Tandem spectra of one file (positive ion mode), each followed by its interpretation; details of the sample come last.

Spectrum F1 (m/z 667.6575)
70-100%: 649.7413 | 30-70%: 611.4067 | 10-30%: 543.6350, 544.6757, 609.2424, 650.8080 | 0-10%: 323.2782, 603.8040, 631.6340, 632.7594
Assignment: Likely inorganic or metal-containing ion. Elutes at 4164 s.

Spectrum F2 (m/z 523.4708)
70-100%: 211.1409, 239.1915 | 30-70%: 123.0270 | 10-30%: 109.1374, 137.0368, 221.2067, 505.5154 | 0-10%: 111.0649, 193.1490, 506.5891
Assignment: The ion is C33H63O4+. This scan alone may not settle the call. Elutes at 4174 s.

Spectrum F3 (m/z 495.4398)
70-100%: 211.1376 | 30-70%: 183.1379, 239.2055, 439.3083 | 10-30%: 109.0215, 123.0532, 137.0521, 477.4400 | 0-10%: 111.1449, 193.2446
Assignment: The ion is C31H59O4+. This scan alone may not settle the call. Much of the strong signal is not assigned to this ion. Elutes at 4175 s.

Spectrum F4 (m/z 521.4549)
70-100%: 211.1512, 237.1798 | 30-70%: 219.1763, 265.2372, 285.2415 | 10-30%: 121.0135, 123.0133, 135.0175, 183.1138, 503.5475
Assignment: Ion formula probably C33H61O4+. This scan alone may not settle the call. Much of the strong signal is not assigned to this ion. Elutes at 4179 s.

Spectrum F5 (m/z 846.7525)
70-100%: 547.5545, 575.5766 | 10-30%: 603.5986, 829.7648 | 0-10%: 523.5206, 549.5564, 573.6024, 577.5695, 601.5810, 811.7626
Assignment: The ion is C53H100NO6+. This scan alone may not settle the call. Elutes at 4181 s.

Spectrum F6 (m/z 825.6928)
70-100%: 543.5291, 571.5809, 597.5943 | 30-70%: 569.5559 | 10-30%: 549.5712, 599.5976, 625.6263 | 0-10%: 521.5620, 545.5662 [C38H73O+], 575.5789
Assignment: Likely formula C51H94O6 ([M+Na]+, ion C51H94NaO6+). Class: Glycerolipids. This scan alone may not settle the call. Elutes at 4182 s.

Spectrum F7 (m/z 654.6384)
70-100%: 451.4727 | 30-70%: 241.1454 | 10-30%: 269.2255 [C20H29+], 423.4563 [C29H59O+], 437.4692, 465.4567 | 0-10%: 227.1205, 255.1857, 479.5119, 637.5103
Assignment: Ion formula probably C41H84NO4+. This scan alone may not settle the call. Elutes at 4183 s.

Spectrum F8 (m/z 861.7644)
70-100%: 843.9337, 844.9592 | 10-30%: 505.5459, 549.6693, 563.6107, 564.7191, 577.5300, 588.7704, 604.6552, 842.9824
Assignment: Ion formula probably C53H101N2O6+. This ion alone may not settle the call. Elutes at 4185 s.

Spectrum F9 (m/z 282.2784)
70-100%: 282.2793 [C18H36NO+ (precursor)] | 30-70%: 247.2422 [C18H31+ (loss of H2O + NH3)] | 10-30%: 97.1010 [C7H13+], 135.1170 [C10H15+], 265.2526 [C18H33O+ (loss of NH3)] | 0-10%: 95.0853 [C7H11+], 111.1168 [C8H15+], 114.0912 [C6H12NO+], 128.1070 [C7H14NO+], 149.1325 [C11H17+]
Assignment: Tentatively the lipid FA 18:1 amide (C18H35NO, [M+H]+). Elutes at 4189 s.

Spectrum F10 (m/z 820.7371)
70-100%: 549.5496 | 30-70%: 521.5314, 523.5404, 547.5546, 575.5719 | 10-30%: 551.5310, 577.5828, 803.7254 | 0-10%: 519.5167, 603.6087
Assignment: Ion formula probably C51H98NO6+. Elutes at 4193 s.

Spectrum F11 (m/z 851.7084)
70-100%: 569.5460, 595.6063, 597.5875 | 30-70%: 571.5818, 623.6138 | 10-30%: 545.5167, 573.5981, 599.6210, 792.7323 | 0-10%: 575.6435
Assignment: The ion is C53H96NaO6+. This scan alone may not settle the call. Elutes at 4198 s.

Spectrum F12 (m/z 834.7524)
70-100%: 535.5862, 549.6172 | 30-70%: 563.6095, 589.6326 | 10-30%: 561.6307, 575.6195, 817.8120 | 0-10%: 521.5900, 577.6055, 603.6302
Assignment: Ion formula probably C52H100NO6+. Elutes at 4200 s.

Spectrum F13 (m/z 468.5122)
70-100%: 338.3780 [C23H48N+], 356.3887 [C23H50NO+] | 30-70%: 340.3938 [C23H50N+], 468.5134 [C31H66NO+ (precursor)] | 0-10%: 282.3153, 324.3620, 339.3855, 412.4515, 424.4873 [C29H62N+ (loss of C2H4O)]
Assignment: Likely formula C31H66NO ([M]+, ion C31H66NO+). Elutes at 4200 s.

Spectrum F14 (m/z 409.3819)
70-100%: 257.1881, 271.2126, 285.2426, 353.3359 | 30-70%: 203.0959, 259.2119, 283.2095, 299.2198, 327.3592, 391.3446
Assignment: The ion is C30H49+. This scan alone may not settle the call. Much of the strong signal is not assigned to this ion. Elutes at 4203 s.

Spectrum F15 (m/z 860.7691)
70-100%: 561.5988 [C39H77O+], 575.5973, 589.6005 | 30-70%: 843.8207 | 10-30%: 563.5981, 603.6154 | 0-10%: 547.5628, 587.6196, 601.6001, 825.8348
Assignment: Ion formula probably C54H102NO6+. This scan alone may not settle the call. Elutes at 4209 s.

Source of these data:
Organism: Homo sapiens
Instrument: LTQ Orbitrap Velos
Material: Calu-3 2B4 cells
Time: 24 hours
Treatment: mock infection
Method: lipidomics, positive mode
Dataset: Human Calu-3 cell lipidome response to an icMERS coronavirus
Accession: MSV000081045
